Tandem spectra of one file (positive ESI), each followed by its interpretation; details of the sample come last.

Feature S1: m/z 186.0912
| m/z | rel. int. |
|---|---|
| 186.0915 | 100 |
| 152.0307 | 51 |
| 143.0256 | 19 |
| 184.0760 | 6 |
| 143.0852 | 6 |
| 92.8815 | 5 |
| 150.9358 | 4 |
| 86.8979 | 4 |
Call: Ion formula probably C12H12NO+. A better scan would help confirm this. Retention time: 180 s.

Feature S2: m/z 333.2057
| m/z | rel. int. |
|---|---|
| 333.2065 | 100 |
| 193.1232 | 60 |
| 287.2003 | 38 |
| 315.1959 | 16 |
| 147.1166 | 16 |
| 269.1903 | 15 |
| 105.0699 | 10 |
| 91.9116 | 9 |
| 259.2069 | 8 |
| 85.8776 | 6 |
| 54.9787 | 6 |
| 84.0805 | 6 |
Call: Assigned ions: 315.1959 C20H27O3+, 287.2003 C19H27O2+, 269.1903 C19H25O+, 193.1232 C12H17O2+, 147.1166 C11H15+, 105.0699 C8H9+. [M+H]+ of C20H28O4; a weak lead is Marrubiin, CC1CC2OC(=O)C3(C)CCCC(C)(C23)C1(O)CCc1ccoc1 or something close to it. Retention time: 192 s.
Candidates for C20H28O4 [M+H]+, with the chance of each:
- Marrubiin, CC1CC2OC(=O)C3(C)CCCC(C)(C23)C1(O)CCc1ccoc1: 0.47
- CC1CCC2C3(C)CCCC2(OC3=O)C1(C)CCC1=CC(=O)OC1: 0.23
- CC(=CC1CC(C)=CC(=O)O1)CCCC(C)C1=CC(=O)C(C)(C)O1: 0.04
- not listed: 0.26

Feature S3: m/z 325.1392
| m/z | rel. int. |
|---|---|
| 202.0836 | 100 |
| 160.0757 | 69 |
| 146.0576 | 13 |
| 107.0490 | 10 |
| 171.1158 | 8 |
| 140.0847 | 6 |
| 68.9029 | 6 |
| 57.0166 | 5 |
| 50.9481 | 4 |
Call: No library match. Tentative formulas, best first: C15H21N2O6+ (score 0.59, explains 68%). If right, neutral C15H20N2O6, [M+H]+. Under C15H21N2O6+: main product ions: 171.1158 C13H15+, 160.0757 C10H10NO+, 107.0490 C7H7O+. Retention time: 194 s.

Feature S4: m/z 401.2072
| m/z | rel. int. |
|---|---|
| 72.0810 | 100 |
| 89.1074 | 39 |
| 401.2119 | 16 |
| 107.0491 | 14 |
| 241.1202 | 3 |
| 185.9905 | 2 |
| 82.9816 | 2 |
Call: C22H29N2O5+; most likely C22H28N2O5 as [M+H]+. No structure assigned. A better scan would help confirm this. Retention time: 179 s.
Candidates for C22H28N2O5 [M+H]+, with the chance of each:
- O=C(CCc1ccc(O)cc1)NCCCCNC(=O)CCc1ccc(O)c(O)c1 (in silico): 0.14
- not listed: 0.86

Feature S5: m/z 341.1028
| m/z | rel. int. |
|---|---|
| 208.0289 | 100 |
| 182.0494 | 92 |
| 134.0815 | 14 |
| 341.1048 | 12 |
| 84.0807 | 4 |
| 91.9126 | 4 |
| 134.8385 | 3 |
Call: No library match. No confident formula. Fragments with one fitting formula: 134.0815 C5H12NO3+. Retention time: 174 s.

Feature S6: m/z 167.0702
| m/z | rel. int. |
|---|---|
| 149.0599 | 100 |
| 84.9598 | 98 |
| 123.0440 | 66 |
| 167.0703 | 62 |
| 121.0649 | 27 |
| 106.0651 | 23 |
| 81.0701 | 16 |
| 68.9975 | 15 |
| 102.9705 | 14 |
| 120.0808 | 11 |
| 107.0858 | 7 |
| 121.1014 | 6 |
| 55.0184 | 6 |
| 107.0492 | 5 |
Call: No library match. No confident formula. Mass differences fit H2O to 149.0599, CH2O2 to 121.0649, C3H2O3 to 81.0701. Fragments with one fitting formula: 123.0440 C7H7O2+, 121.0649 C8H9O+, 106.0651 C7H8N+. Retention time: 185 s.

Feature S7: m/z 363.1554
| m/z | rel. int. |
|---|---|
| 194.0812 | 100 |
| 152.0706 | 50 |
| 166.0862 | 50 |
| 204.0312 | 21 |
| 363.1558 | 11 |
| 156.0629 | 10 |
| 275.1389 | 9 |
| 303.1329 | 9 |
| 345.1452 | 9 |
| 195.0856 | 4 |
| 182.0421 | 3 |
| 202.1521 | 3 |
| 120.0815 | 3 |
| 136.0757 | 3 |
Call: Peaks explained: 275.1389 C15H19N2O3+, 194.0812 C10H12NO3+, 166.0862 C9H12NO2+, 152.0706 C8H10NO2+. Ion formula probably C18H23N2O6+. Retention time: 174 s.

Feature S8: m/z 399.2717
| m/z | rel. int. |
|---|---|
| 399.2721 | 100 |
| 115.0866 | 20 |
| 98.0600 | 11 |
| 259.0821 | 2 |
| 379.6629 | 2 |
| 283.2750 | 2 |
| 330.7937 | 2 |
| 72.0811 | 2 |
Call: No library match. No confident formula. Fragments with one fitting formula: 115.0866 C5H11N2O+, 98.0600 C5H8NO+, 72.0811 C4H10N+. Retention time: 181 s.

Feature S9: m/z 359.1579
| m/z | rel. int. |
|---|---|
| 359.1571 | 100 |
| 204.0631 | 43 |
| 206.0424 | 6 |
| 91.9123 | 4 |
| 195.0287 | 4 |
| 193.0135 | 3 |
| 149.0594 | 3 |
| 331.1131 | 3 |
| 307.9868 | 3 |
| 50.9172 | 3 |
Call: Ion formula probably C17H24N2NaO5+. A better scan would help confirm this. Retention time: 191 s.

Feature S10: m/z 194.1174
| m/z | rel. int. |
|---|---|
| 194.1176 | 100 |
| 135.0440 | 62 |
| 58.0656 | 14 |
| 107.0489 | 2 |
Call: [M]+ of C11H16NO2; best candidate, uncertain: (4-carboxyphenyl)methyl-trimethylazanium, C[N+](C)(C)Cc1ccc(C(=O)O)cc1. Retention time: 190 s.
Candidates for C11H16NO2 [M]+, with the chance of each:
- (4-carboxyphenyl)methyl-trimethylazanium, C[N+](C)(C)Cc1ccc(C(=O)O)cc1: 0.58
- (3-carboxyphenyl)methyl-trimethylazanium, C[N+](C)(C)Cc1cccc(C(=O)O)c1: 0.06
- not listed: 0.36

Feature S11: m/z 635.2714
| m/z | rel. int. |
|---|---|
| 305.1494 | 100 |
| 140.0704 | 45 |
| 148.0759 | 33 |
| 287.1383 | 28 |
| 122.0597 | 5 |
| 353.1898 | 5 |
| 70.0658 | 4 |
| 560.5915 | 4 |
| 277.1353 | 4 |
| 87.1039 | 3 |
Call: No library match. No confident formula. Fragments with one fitting formula: 140.0704 C7H10NO2+, 122.0597 C7H8NO+. Retention time: 184 s.

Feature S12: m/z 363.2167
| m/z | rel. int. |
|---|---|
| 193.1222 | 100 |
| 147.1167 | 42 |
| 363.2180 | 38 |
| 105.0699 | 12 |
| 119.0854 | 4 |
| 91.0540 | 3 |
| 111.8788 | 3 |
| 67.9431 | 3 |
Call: Fragments: 193.1222 C12H17O2+, 147.1167 C11H15+, 119.0854 C9H11+, 105.0699 C8H9+. C21H31O5+; most likely C21H30O5 as [M+H]+. No structure assigned. Retention time: 188 s.

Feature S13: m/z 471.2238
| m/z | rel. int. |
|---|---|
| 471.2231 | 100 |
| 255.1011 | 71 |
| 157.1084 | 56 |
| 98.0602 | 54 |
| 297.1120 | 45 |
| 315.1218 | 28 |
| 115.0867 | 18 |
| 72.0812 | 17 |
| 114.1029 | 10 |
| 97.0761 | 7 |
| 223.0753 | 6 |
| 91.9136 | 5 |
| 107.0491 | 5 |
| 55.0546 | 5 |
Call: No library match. Tentative formulas, best first: C24H31N4O6+ (score 0.14, explains 83%). Fragments with one fitting formula: 157.1084 C6H13N4O+, 115.0867 C5H11N2O+, 98.0602 C5H8NO+. Retention time: 181 s.

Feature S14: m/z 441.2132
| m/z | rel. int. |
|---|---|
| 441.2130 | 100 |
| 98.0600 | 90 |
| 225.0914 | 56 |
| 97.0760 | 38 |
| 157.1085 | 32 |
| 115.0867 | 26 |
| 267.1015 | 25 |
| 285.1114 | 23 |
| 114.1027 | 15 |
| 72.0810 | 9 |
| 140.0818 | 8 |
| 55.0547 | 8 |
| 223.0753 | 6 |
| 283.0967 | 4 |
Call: C23H29N4O5+; most likely C23H28N4O5 as [M+H]+. No structure assigned. Retention time: 183 s.
Candidates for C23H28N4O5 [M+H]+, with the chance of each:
- N=C(N)NCCCCNC(=O)C1c2cc(CCC(=O)O)ccc2OC1c1ccc(O)cc1 (in silico): 0.13
- N=C(N)NCCCCNC(=O)C1C(c2ccc(O)cc2)C(C(=O)O)C1c1ccc(O)cc1 (in silico): 0.03
- not listed: 0.84

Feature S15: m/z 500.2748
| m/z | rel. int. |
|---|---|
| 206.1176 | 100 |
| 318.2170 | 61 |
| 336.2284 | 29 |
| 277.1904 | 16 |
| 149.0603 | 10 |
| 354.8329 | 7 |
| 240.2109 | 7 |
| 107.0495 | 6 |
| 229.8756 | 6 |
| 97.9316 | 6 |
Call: Fragments: 318.2170 C18H28N3O2+, 206.1176 C12H16NO2+. C27H38N3O6+; most likely C27H37N3O6 as [M+H]+. No structure assigned. Retention time: 190 s.
Candidates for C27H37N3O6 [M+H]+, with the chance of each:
- CC(=O)NCCCCN(CCCNC(=O)CCc1ccc(O)cc1)C(=O)CCc1ccc(O)c(O)c1 (in silico): 0.10
- CC(=O)NCCCCN(CCCNC(=O)CCc1ccc(O)cc1)C(=O)C(O)Cc1ccc(O)cc1 (in silico): 0.06
- not listed: 0.84

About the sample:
Organism or sample type: Mus musculus
Instrument: Q Exactive
Sample: time: day -1; setting: chronic disruption of rhythms; strain: C57BL/6N; latitude and longitude as deposited: 40.10 N, 107.25 W; material: feces; method: C18 reverse phase, positive mode, Q Exactive; social defeat: SD; treatment: heat-killed Mycobacterium vaccae immunization (vs vehicle)
Project: ONR Primary - Stool
Keywords: GNPS, stool, sleep, metabolomics
Repository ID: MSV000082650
